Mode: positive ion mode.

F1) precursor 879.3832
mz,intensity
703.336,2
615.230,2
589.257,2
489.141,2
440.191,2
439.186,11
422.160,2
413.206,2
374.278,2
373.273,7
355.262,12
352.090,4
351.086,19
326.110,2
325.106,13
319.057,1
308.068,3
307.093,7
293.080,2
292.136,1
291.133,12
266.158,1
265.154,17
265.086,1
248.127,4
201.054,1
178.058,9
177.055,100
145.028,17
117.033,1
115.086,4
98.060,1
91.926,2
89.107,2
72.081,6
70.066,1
Ion formula probably C48H55N4O12+. RT = 228 s.
Peak assignments: 439.186: C24H27N2O6+; 373.273: C24H37O3+; 355.262: C24H35O2+; 307.093: C14H15N2O6+; 291.133: C15H19N2O4+; 265.154: C14H21N2O3+; 177.055: C10H9O3+; 145.028: C9H5O2+; 115.086: C5H11N2O+; 72.081: C4H10N+

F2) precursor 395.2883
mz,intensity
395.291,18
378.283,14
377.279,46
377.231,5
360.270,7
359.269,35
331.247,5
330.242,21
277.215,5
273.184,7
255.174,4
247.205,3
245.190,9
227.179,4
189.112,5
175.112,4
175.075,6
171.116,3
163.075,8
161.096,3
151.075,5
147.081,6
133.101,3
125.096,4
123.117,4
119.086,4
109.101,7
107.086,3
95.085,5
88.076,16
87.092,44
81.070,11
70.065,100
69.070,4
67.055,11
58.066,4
C22H39N2O4+; most likely C22H38N2O4 as [M+H]+. No structure assigned. RT = 229 s.
Peak assignments: 395.291: C22H39N2O4+ (precursor); 377.279: C22H37N2O3+ loss of H2O; 359.269: C22H35N2O2+ loss of 2 H2O; 330.242: C21H32NO2+ loss of CH7NO2; 277.215: C18H29O2+; 245.190: C17H25O+; 189.112: C9H17O4+; 175.075: C11H11O2+; 163.075: C10H11O2+; 151.075: C9H11O2+; 147.081: C10H11O+; 125.096: C8H13O+; 119.086: C9H11+; 109.101: C8H13+; 95.085: C7H11+; 88.076: C4H10NO+; 87.092: C4H11N2+; 81.070: C6H9+; 70.065: C4H8N+; 67.055: C5H7+

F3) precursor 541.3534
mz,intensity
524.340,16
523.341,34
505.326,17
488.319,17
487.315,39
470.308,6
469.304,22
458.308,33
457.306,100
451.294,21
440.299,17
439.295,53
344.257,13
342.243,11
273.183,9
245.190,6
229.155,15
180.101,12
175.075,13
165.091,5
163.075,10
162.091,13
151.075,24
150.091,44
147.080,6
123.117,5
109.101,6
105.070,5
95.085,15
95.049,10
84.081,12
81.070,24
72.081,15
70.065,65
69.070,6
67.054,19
Losses from the precursor: H2O to 523.341. Low-mass fragments fit 123.117 C9H15+, 109.101 C8H13+, 95.085 C7H11+, 84.081 C5H10N+, 81.070 C6H9+, 72.081 C4H10N+, 70.065 C4H8N+, 69.070 C5H9+, 67.054 C5H7+. RT = 229 s

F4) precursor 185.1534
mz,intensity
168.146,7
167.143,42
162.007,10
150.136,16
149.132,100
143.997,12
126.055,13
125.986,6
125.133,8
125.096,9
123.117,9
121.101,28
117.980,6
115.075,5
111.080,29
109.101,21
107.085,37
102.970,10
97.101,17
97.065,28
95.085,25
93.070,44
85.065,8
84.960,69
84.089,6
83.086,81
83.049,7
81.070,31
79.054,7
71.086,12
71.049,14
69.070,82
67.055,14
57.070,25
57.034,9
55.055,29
Likely delta-Undecalactone, CCCCCCC1CCCC(=O)O1 or a close isomer (C11H20O2, [M+H]+). RT = 229 s.
Peak assignments: 167.143: C11H19O+ loss of H2O; 149.132: C11H17+ loss of 2 H2O; 125.133: C9H17+ loss of C2H4O2; 125.096: C8H13O+ loss of C3H8O; 123.117: C9H15+ loss of C2H6O2; 121.101: C9H13+ loss of C2H8O2; 115.075: C6H11O2+ loss of C5H10; 111.080: C7H11O+ loss of C4H10O; 109.101: C8H13+ loss of C3H8O2; 107.085: C8H11+ loss of C3H10O2; 97.101: C7H13+ loss of C4H8O2; 97.065: C6H9O+ loss of C5H12O; 95.085: C7H11+ loss of C4H10O2; 93.070: C7H9+ loss of C4H12O2; 85.065: C5H9O+; 83.086: C6H11+; 83.049: C5H7O+; 81.070: C6H9+; 79.054: C6H7+; 71.086: C5H11+; 71.049: C4H7O+; 69.070: C5H9+; 67.055: C5H7+; 57.070: C4H9+; 57.034: C3H5O+; 55.055: C4H7+
Structure candidates, most likely first: delta-Undecalactone, CCCCCCC1CCCC(=O)O1 as [M+H]+ (31%); 11-hydroxyundecanoic acid, O=C(O)CCCCCCCCCCO as [M+H-H2O]+ (6%); CCCCCCC1(C)CCC(=O)O1 as [M+H]+ (4%); none of these (59%)

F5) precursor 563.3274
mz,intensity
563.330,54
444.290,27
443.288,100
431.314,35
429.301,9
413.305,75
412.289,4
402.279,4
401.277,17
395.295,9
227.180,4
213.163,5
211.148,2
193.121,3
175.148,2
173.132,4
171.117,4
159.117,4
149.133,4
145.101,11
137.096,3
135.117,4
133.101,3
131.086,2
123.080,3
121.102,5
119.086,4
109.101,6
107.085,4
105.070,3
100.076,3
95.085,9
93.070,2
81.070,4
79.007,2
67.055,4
Losses from the precursor: C6H10O5 to 401.277. Low-mass fragments fit 145.101 C11H13+, 109.101 C8H13+, 95.085 C7H11+. RT = 230 s

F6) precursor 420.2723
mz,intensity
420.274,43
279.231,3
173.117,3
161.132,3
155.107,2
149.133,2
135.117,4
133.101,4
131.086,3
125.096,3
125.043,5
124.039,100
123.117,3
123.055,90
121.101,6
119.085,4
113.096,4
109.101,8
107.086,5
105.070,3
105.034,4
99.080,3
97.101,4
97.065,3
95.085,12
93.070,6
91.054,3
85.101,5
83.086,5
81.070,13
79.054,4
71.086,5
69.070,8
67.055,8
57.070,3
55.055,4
Ion formula probably C24H38NO5+. This scan alone may not settle the call. RT = 230 s.
Peak assignments: 420.274: C24H38NO5+ (precursor); 135.117: C10H15+; 121.101: C9H13+; 113.096: C7H13O+; 109.101: C8H13+; 107.086: C8H11+; 105.034: C7H5O+; 97.101: C7H13+; 95.085: C7H11+; 93.070: C7H9+; 85.101: C6H13+; 83.086: C6H11+; 81.070: C6H9+; 71.086: C5H11+; 69.070: C5H9+; 67.055: C5H7+; 55.055: C4H7+

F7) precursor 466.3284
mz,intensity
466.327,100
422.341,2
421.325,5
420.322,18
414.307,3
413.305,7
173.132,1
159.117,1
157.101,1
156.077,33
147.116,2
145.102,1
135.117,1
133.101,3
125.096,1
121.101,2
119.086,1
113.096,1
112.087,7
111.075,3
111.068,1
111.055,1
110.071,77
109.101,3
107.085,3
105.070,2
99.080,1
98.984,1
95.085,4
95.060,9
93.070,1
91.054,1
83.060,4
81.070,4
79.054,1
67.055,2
Ion formula probably C25H44N3O5+. RT = 230 s.
Peak assignments: 466.327: C25H44N3O5+ (precursor); 420.322: C24H42N3O3+ loss of CH2O2; 156.077: C6H10N3O2+; 112.087: C5H10N3+; 110.071: C5H8N3+; 95.085: C7H11+; 95.060: C5H7N2+; 83.060: C4H7N2+; 81.070: C6H9+
Structure candidates for C25H43N3O5 [M+H]+, most likely first: O=C(O)CCCCCCCCCCCCCCCCCC(=O)NC(Cc1cnc[nH]1)C(=O)O (in silico) (10%); none of these (90%)

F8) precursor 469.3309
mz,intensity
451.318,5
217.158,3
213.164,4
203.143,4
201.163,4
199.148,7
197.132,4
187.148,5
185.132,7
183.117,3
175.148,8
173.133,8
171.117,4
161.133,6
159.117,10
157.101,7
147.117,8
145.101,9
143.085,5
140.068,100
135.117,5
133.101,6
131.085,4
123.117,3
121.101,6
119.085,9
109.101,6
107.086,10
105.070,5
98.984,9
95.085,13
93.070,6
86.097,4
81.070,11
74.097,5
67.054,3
The ion is C30H45O4+. Some main peaks are unassigned, so the spectrum may be mixed. RT = 231 s

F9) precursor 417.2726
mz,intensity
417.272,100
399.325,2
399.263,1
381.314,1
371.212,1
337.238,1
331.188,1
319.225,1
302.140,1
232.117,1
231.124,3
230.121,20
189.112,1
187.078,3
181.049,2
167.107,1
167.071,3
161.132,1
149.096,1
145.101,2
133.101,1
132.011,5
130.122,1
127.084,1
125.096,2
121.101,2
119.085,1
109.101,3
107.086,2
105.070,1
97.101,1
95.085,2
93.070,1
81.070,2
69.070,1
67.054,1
Low-mass fragments fit 145.101 C11H13+, 133.101 C10H13+, 121.101 C9H13+, 119.085 C9H11+, 109.101 C8H13+, 107.086 C8H11+, 95.085 C7H11+, 93.070 C7H9+, 81.070 C6H9+, 67.054 C5H7+. RT = 232 s

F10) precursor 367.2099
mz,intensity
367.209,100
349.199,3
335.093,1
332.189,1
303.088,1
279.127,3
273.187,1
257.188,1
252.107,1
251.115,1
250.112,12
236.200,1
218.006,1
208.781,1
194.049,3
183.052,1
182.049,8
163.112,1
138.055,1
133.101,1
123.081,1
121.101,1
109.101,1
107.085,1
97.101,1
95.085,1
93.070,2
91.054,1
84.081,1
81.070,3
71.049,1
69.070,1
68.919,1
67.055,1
Losses from the precursor: H2O to 349.199. Low-mass fragments fit 163.112 C11H15O+, 133.101 C10H13+, 121.101 C9H13+, 109.101 C8H13+, 107.085 C8H11+, 97.101 C7H13+, 95.085 C7H11+, 93.070 C7H9+, 91.054 C7H7+, 84.081 C5H10N+, 81.070 C6H9+, 69.070 C5H9+, 67.055 C5H7+. RT = 232 s

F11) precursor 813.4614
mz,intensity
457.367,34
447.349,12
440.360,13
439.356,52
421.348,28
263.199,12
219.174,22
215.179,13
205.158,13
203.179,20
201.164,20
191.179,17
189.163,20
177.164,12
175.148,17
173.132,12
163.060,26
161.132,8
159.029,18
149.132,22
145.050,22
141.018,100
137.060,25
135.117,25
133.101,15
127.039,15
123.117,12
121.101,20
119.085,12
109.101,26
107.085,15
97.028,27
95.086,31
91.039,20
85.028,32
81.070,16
Tentatively Kudzusaponin SA1, CC1(C)CC2C3=CCC4C5(C)CCC(OC6OC(C(=O)O)C(O)C(O)C6OC6OC(CO)C(O)C(O)C6O)C(C)(CO)C5CCC4(C)C3(C)CCC2(C)C(O)C1O or a related isomer (C42H68O15, [M+H]+). RT = 233 s.
Peak assignments: 457.367: C30H49O3+; 447.349: C28H47O4+; 439.356: C30H47O2+; 421.348: C30H45O+; 263.199: C17H27O2+; 219.174: C15H23O+; 215.179: C16H23+; 205.158: C14H21O+; 203.179: C15H23+; 201.164: C15H21+; 191.179: C14H23+; 189.163: C14H21+; 177.164: C13H21+; 175.148: C13H19+; 173.132: C13H17+; 163.060: C6H11O5+; 161.132: C12H17+; 159.029: C6H7O5+; 149.132: C11H17+; 145.050: C6H9O4+; 141.018: C6H5O4+; 137.060: C8H9O2+; 135.117: C10H15+; 133.101: C10H13+; 127.039: C6H7O3+; 123.117: C9H15+; 121.101: C9H13+; 119.085: C9H11+; 109.101: C8H13+; 107.085: C8H11+; 97.028: C5H5O2+; 95.086: C7H11+; 91.039: C3H7O3+; 85.028: C4H5O2+; 81.070: C6H9+
Structure candidates for C42H68O15 [M+H]+, most likely first: Kudzusaponin SA1, CC1(C)CC2C3=CCC4C5(C)CCC(OC6OC(C(=O)O)C(O)C(O)C6OC6OC(CO)C(O)C(O)C6O)C(C)(CO)C5CCC4(C)C3(C)CCC2(C)C(O)C1O (9%); CC1(CO)CCC2(CO)C(O)CC3(C)C(=CCC4C5(C)CCC(OC6OC(C(=O)O)C(O)C(OC7OC(CO)C(O)C(O)C7O)C6O)C(C)(C)C5CCC43C)C2C1 (5%); none of these (86%)

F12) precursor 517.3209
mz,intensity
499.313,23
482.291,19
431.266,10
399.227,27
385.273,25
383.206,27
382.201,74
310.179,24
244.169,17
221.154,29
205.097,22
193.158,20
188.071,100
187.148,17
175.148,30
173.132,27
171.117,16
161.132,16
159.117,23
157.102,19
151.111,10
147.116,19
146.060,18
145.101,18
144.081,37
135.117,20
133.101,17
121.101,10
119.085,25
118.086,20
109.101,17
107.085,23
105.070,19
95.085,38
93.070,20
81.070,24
Losses from the precursor: H2O to 499.313. Low-mass fragments fit 173.132 C13H17+, 171.117 C13H15+, 159.117 C12H15+, 157.102 C12H13+, 147.116 C11H15+, 145.101 C11H13+, 144.081 C10H10N+, 135.117 C10H15+, 133.101 C10H13+, 121.101 C9H13+, 119.085 C9H11+, 118.086 C5H12NO2+, 109.101 C8H13+, 107.085 C8H11+, 105.070 C8H9+, 95.085 C7H11+, 93.070 C7H9+, 81.070 C6H9+. RT = 233 s

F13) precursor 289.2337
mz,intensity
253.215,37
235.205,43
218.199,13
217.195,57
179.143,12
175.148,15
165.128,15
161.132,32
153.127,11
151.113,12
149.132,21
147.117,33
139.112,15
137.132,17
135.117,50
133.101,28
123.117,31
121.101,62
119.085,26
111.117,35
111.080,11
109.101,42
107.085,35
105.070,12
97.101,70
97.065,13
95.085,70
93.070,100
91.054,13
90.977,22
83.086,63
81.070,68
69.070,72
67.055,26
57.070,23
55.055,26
Low-mass fragments fit 83.086 C6H11+, 81.070 C6H9+, 69.070 C5H9+, 67.055 C5H7+, 57.070 C4H9+, 55.055 C4H7+. RT = 236 s

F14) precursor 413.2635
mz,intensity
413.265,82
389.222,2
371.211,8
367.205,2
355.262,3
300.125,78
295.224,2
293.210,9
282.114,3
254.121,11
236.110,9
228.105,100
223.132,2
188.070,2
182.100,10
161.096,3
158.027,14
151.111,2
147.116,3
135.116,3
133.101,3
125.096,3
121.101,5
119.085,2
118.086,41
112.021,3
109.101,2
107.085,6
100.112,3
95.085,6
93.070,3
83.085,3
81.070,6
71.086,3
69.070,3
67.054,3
Ion formula probably C24H38NaO4+. This scan alone may not settle the call. Some main peaks are unassigned, so the spectrum may be mixed. RT = 236 s

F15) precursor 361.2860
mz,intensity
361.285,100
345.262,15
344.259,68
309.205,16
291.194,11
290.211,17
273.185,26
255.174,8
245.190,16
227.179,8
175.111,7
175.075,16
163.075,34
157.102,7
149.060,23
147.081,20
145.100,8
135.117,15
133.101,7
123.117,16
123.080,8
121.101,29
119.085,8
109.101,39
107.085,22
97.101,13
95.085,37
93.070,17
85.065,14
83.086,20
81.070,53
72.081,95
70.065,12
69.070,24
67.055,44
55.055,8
Ion formula probably C22H37N2O2+. RT = 237 s.
Peak assignments: 361.285: C22H37N2O2+ (precursor); 344.259: C22H34NO2+ loss of NH3; 290.211: C18H28NO2+ loss of C4H9N; 273.185: C18H25O2+ loss of C4H12N2; 245.190: C17H25O+; 227.179: C17H23+; 175.111: C12H15O+; 175.075: C11H11O2+; 163.075: C10H11O2+; 157.102: C12H13+; 149.060: C9H9O2+; 147.081: C10H11O+; 145.100: C11H13+; 135.117: C10H15+; 133.101: C10H13+; 123.117: C9H15+; 123.080: C8H11O+; 121.101: C9H13+; 119.085: C9H11+; 109.101: C8H13+; 107.085: C8H11+; 97.101: C7H13+; 95.085: C7H11+; 93.070: C7H9+; 85.065: C5H9O+; 83.086: C6H11+; 81.070: C6H9+; 72.081: C4H10N+; 70.065: C4H8N+; 69.070: C5H9+; 67.055: C5H7+; 55.055: C4H7+

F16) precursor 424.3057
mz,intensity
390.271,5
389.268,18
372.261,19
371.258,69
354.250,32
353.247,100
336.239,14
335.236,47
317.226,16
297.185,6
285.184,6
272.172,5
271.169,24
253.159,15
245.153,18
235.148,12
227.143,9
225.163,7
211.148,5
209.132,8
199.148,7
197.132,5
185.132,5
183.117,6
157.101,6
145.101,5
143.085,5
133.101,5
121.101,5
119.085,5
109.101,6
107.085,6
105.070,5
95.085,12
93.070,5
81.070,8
C24H42NO5+; most likely C24H38O5 as [M+NH4]+. No structure assigned. Likely class: Steroids and steroid derivatives. This scan alone may not settle the call. RT = 239 s.
Peak assignments: 389.268: C24H37O4+ loss of H2O + NH3; 371.258: C24H35O3+ loss of 2 H2O + NH3; 353.247: C24H33O2+ loss of H9NO3; 335.236: C24H31O+ loss of H11NO4; 227.143: C16H19O+; 225.163: C17H21+; 211.148: C16H19+; 209.132: C16H17+; 199.148: C15H19+; 197.132: C15H17+; 185.132: C14H17+; 183.117: C14H15+; 157.101: C12H13+; 145.101: C11H13+; 143.085: C11H11+; 133.101: C10H13+; 121.101: C9H13+; 119.085: C9H11+; 109.101: C8H13+; 107.085: C8H11+; 105.070: C8H9+; 95.085: C7H11+; 93.070: C7H9+; 81.070: C6H9+
Structure candidates for C24H38O5 [M+NH4]+, most likely first: 3-alpha-7-beta-12-keto, CC(CCC(=O)O)C1CCC2C3C(O)CC4CC(O)CCC4(C)C3CC(=O)C12C (23%); 7-Ketodeoxycholic acid, CC(CCC(=O)O)C1CCC2C3C(=O)CC4CC(O)CCC4(C)C3CC(O)C12C (11%); 3beta,7alpha,12alpha-Trihydroxychol-5-en-24-oic Acid, CC(CCC(=O)O)C1CCC2C3C(O)C=C4CC(O)CCC4(C)C3CC(O)C12C (5%); 3-Dehydrocholic acid, CC(CCC(=O)O)C1CCC2C3C(O)CC4CC(=O)CCC4(C)C3CC(O)C12C (4%); none of these (57%)

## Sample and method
Source: Mus musculus
Mass spectrometer: Q Exactive
Preparation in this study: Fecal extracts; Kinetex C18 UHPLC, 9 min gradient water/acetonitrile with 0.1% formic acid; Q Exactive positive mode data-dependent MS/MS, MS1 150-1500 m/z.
Material: feces
Strain: C57BL/6N
Method: C18 UHPLC, Q Exactive, positive mode
Dataset: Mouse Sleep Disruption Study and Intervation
